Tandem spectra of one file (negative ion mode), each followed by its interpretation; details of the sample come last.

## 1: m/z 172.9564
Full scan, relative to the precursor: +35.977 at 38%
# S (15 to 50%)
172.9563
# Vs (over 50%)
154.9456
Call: Ion formula probably C7H3Cl2O-. Possibly formed in the source. Confidence 0.86. RT 142 s. Collision energy 30.

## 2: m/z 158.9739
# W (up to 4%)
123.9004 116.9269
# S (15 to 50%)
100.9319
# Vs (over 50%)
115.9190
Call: Likely inorganic or metal-containing ion. Confidence 0.80. RT 143 s. Collision energy 30.

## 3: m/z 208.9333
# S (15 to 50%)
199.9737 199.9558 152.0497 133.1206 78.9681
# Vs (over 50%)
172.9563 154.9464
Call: The ion is C7H4Cl3O-. A better scan would help confirm this. RT 140 s. Collision energy 30.

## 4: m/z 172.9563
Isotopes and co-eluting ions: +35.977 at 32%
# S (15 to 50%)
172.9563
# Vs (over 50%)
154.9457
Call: Ion formula probably C7H3Cl2O-. Possibly formed in the source. Confidence 0.86. RT 144 s. Collision energy 30.

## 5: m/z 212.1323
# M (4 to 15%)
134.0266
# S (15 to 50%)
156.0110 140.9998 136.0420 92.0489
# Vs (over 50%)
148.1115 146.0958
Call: Unknown. The spectrum may be mixed. RT 138 s. Collision energy 30.

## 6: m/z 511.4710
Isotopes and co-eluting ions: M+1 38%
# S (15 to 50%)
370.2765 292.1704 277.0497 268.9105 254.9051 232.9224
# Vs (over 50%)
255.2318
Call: The ion is C32H63O4-. A better scan would help confirm this. RT 143 s. Collision energy 30.

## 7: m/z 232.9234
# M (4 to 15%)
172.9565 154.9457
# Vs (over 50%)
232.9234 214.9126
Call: Likely inorganic or metal-containing ion. Confidence 0.80. RT 142 s. Collision energy 30.

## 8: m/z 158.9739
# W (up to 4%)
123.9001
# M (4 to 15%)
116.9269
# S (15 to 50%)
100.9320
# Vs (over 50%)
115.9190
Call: Likely inorganic or metal-containing ion. Confidence 0.80. RT 137 s. Collision energy 30.

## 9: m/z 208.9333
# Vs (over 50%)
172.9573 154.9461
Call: Ion formula probably C7H4Cl3O-. A better scan would help confirm this. RT 142 s. Collision energy 30.

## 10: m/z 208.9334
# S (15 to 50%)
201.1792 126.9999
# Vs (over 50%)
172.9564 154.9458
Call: The ion is C7H4Cl3O-. A better scan would help confirm this. Confidence 0.96. RT 137 s. Collision energy 30.
Assigned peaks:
m/z 172.9564 C7H3Cl2O- (loss of HCl)

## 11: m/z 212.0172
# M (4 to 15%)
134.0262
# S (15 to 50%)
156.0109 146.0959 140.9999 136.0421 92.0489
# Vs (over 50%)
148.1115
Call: No confident match or formula. The spectrum may be mixed. RT 142 s. Collision energy 30.

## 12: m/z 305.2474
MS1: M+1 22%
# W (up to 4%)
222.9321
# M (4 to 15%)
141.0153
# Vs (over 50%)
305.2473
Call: The ion is C20H33O2-. A better scan would help confirm this. RT 136 s. Collision energy 30.

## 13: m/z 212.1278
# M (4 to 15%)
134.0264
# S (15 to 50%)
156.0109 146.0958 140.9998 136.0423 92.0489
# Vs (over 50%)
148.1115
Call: Losses from the precursor: CH2O2 + H2O to 148.1115. The spectrum may be mixed. RT 137 s. Collision energy 30.

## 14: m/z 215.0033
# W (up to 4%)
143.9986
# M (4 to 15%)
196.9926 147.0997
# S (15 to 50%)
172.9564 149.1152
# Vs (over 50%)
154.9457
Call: Candidate ion formulas, none certain: C10H9Cl2O- (score 0.68, explains 54%). Top candidate: [M-H]- of C10H10Cl2O. Assuming C10H9Cl2O-: peaks explained: 196.9926 C10H7Cl2-, 172.9564 C7H3Cl2O-. The spectrum may be mixed. RT 144 s. Collision energy 30.

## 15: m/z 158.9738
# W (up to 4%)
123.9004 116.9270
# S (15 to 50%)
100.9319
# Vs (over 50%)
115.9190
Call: Likely inorganic or metal-containing ion. Confidence 0.80. RT 139 s. Collision energy 30.

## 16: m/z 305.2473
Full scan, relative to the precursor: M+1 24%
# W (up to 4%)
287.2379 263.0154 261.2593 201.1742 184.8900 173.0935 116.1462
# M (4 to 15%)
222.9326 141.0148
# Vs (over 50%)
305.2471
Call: The ion is C20H33O2-. A better scan would help confirm this. RT 142 s. Collision energy 30.

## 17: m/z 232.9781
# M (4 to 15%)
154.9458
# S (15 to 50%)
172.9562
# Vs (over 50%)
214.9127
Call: Likely inorganic or metal-containing ion. Confidence 0.80. The spectrum may be mixed. RT 144 s. Collision energy 30.

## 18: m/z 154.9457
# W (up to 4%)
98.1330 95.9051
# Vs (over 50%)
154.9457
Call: Ion formula probably C7HCl2-. Possibly formed in the source. RT 140 s. Collision energy 30.

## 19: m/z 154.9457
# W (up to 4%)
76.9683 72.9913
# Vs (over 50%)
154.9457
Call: Ion formula probably C7HCl2-. Possibly formed in the source. RT 144 s. Collision energy 30.

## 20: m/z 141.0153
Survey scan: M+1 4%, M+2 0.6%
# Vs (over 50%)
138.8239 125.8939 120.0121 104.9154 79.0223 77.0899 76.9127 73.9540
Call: Likely inorganic or metal-containing ion. Confidence 0.65. RT 136 s. Collision energy 30.

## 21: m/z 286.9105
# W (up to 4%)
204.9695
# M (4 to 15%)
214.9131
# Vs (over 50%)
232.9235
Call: Likely metal adduct ion. Confidence 0.62. RT 143 s. Collision energy 30.

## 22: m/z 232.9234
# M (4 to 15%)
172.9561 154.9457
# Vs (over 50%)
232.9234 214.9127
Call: Likely inorganic or metal-containing ion. Confidence 0.80. RT 136 s. Collision energy 30.

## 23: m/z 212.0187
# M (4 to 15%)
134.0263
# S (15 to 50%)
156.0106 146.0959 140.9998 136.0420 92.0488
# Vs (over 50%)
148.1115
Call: No annotation. The spectrum may be mixed. RT 137 s. Collision energy 30.

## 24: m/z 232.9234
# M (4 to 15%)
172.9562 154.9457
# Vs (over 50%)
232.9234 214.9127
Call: Likely inorganic or metal-containing ion. Confidence 0.80. RT 144 s. Collision energy 30.

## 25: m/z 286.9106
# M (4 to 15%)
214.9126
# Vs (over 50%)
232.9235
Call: Likely metal adduct ion. Confidence 0.62. RT 139 s. Collision energy 30.

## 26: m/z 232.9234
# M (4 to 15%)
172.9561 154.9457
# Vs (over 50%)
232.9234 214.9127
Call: Likely inorganic or metal-containing ion. Confidence 0.80. RT 139 s. Collision energy 30.

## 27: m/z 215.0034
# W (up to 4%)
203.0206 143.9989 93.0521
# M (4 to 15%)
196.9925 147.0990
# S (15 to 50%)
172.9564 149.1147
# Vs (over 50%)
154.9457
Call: Candidate ion formulas, none certain: C10H9Cl2O- (score 0.73, explains 48%). Top candidate: [M-H]- of C10H10Cl2O. Assuming C10H9Cl2O-: assigned ions: 196.9925 C10H7Cl2-, 172.9564 C7H3Cl2O-. The spectrum may be mixed. RT 138 s. Collision energy 30.

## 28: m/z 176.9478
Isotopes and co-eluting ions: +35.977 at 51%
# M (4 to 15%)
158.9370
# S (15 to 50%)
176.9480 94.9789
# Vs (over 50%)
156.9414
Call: Losses from the precursor: H2O to 158.9370, HF to 156.9414. RT 138 s. Collision energy 30.

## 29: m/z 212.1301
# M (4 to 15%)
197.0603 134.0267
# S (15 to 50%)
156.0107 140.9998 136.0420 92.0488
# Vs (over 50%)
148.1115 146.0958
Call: Losses from the precursor: CH2O2 + H2O to 148.1115. The spectrum may be mixed. RT 135 s. Collision energy 30.

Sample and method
Source: Homo sapiens
Mass spectrometer: Thermo Q Exactive Plus Orbitrap
Preparation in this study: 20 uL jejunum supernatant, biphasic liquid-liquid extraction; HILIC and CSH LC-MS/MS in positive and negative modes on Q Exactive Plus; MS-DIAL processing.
Run details: material: jejunum lumen supernatant; method: CSH, negative mode; time: time point 20; factor: Time point 20
Project: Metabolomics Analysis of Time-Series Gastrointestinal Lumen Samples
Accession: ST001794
